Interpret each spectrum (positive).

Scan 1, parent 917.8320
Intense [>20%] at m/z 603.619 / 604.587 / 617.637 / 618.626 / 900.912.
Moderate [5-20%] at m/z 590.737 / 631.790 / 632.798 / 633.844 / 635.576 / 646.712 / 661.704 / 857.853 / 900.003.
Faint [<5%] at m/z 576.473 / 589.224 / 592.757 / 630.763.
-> Tentative composition C57H109N2O6+. This ion alone may not settle the call. RT = 1704 s

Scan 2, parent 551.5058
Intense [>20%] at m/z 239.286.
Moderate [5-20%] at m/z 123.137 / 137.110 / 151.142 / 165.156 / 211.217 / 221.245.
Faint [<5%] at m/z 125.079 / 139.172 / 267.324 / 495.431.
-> Composition C35H67O4+; not identified further. This scan alone may not settle the call. Some main peaks are unassigned, so the spectrum may be mixed. RT = 1699 s

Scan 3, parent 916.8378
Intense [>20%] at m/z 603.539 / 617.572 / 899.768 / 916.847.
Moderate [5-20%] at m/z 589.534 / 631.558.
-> Composition C58H110NO6+; not identified further. RT = 1707 s

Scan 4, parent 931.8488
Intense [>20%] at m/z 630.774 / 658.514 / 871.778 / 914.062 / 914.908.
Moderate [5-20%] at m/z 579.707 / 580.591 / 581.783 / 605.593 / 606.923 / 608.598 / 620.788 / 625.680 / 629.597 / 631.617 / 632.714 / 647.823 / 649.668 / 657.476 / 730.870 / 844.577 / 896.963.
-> Tentative composition C58H111N2O6+. This ion alone may not settle the call. RT = 1711 s

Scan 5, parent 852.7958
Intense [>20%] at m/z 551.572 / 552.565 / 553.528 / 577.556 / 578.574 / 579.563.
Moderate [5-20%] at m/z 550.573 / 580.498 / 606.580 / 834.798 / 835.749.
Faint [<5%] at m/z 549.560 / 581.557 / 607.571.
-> Tentative composition C53H104NO6+. The selected precursor is its M+2 isotope peak. RT = 1697 s

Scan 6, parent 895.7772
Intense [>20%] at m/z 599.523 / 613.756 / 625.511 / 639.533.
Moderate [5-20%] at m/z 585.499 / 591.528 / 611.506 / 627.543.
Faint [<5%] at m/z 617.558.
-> Composition C56H104NaO6+; not identified further. This scan alone may not settle the call. RT = 1708 s

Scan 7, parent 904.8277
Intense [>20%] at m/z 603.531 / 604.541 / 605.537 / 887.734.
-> Composition C57H108NO6+; not identified further. The selected precursor is its M+2 isotope peak. RT = 1695 s

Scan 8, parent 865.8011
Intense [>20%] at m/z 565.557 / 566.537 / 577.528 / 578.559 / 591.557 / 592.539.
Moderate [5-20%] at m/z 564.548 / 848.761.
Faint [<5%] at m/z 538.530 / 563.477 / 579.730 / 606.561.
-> Tentative composition C53H105N2O6+. This scan alone may not settle the call. RT = 1702 s

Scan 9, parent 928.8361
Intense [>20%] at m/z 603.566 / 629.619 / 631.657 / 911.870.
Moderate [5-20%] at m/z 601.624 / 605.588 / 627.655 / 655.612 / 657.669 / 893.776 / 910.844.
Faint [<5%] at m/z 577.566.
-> Tentative composition C59H110NO6+. RT = 1701 s

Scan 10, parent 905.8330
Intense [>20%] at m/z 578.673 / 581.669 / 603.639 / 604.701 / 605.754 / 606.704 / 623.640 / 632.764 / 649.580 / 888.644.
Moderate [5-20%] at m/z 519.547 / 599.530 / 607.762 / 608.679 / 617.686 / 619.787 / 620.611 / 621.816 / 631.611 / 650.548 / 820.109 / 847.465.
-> Tentative composition C56H109N2O6+. This ion alone may not settle the call. RT = 1711 s

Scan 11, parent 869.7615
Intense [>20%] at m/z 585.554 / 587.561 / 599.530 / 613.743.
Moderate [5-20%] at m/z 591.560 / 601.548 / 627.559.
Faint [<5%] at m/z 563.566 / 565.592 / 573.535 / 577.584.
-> Tentative composition C56H101O6+. This scan alone may not settle the call. RT = 1711 s

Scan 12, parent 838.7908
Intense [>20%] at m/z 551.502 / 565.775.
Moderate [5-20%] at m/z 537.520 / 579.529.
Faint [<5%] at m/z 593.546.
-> Composition C52H104NO6+; not identified further. RT = 1707 s

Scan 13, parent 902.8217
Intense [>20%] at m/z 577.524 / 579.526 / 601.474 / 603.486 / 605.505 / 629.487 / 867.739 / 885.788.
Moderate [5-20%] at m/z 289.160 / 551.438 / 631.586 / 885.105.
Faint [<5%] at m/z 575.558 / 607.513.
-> Composition C57H108NO6+; not identified further. This scan alone may not settle the call. RT = 1709 s

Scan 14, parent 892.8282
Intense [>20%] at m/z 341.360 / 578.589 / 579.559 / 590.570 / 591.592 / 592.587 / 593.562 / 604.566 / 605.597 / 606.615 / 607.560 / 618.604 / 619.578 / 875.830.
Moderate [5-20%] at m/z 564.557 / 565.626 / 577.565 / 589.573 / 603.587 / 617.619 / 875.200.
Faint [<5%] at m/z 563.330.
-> Tentative composition C56H108NO6+. The selected precursor is its M+2 isotope peak. RT = 1713 s

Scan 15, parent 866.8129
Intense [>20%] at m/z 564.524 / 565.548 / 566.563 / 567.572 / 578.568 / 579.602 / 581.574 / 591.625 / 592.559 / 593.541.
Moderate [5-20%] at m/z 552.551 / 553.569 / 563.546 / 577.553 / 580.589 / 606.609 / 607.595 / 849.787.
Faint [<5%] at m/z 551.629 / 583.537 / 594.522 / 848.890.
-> Tentative composition C54H106NO6+. The selected precursor is its M+2 isotope peak. RT = 1712 s

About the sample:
Organism or sample type: Homo sapiens
Mass spectrometer: LTQ Orbitrap Velos
Sample: treatment: viral protein NSP13 plasmid; material: cells; time: 48 h; strain: HEK293T
Project: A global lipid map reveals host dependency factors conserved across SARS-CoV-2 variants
